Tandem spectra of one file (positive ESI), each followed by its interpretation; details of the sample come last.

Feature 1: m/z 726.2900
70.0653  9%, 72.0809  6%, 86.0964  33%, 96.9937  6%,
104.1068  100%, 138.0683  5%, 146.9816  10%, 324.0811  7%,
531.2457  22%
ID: Fragments with one fitting formula: 104.1068 C5H14NO+, 86.0964 C5H12N+, 72.0809 C4H10N+, 70.0653 C4H8N+. Commonly read as 104.1068 (choline), 86.0964 (leucine or isoleucine immonium), though other structures fit. Elutes at 6.0 min.

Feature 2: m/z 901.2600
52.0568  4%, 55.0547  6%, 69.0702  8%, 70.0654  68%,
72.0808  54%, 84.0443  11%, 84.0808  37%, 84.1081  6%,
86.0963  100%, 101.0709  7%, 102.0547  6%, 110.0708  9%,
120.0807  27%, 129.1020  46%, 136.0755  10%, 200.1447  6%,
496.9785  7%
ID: Fragments with one fitting formula: 136.0755 C8H10NO+, 129.1020 C6H13N2O+, 120.0807 C8H10N+, 110.0708 C5H8N3+, 102.0547 C4H8NO2+, 101.0709 C4H9N2O+, 86.0963 C5H12N+, 84.0808 C5H10N+, 84.0443 C4H6NO+, 72.0808 C4H10N+, 70.0654 C4H8N+, 69.0702 C5H9+. Commonly read as 120.0807 (phenylalanine immonium), 86.0963 (leucine or isoleucine immonium), 84.0808 (lysine or pipecolate immonium), though other structures fit. Elutes at 5.8 min.

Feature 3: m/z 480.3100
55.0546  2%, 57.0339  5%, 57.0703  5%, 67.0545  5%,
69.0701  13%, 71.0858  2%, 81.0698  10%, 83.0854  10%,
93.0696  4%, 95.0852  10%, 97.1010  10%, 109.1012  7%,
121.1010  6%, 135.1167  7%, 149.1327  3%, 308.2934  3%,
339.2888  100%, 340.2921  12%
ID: Ranked ion formulas (unconfirmed): C30H42NO4+ (94% of fragment height). Assuming C30H42NO4+: main product ions: 135.1167 C10H15+, 121.1010 C9H13+, 109.1012 C8H13+, 97.1010 C7H13+, 95.0852 C7H11+, 93.0696 C7H9+, 83.0854 C6H11+, 81.0698 C6H9+, 69.0701 C5H9+, 67.0545 C5H7+, 57.0703 C4H9+, 57.0339 C3H5O+. Elutes at 11.9 min.

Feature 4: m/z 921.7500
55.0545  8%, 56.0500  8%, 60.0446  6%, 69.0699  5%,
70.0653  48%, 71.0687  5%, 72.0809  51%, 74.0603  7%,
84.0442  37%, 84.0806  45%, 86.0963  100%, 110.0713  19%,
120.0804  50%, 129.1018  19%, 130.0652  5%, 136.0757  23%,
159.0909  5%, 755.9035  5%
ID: Fragments with one fitting formula: 159.0909 C10H11N2+, 136.0757 C8H10NO+, 130.0652 C9H8N+, 129.1018 C6H13N2O+, 120.0804 C8H10N+, 110.0713 C5H8N3+, 86.0963 C5H12N+, 84.0806 C5H10N+, 84.0442 C4H6NO+, 74.0603 C3H8NO+, 72.0809 C4H10N+, 70.0653 C4H8N+, 69.0699 C5H9+, 60.0446 C2H6NO+, 55.0545 C4H7+. Commonly read as 136.0757 (tyrosine immonium), 120.0804 (phenylalanine immonium), 110.0713 (histidine immonium), though other structures fit. Elutes at 5.5 min.

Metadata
Organism: Mus musculus
Mass spectrometer: Q Exactive
Preparation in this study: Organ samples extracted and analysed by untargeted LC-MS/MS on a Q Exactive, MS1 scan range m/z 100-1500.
Sex: female
Project: ABX 3D Mouse Plates 22-28
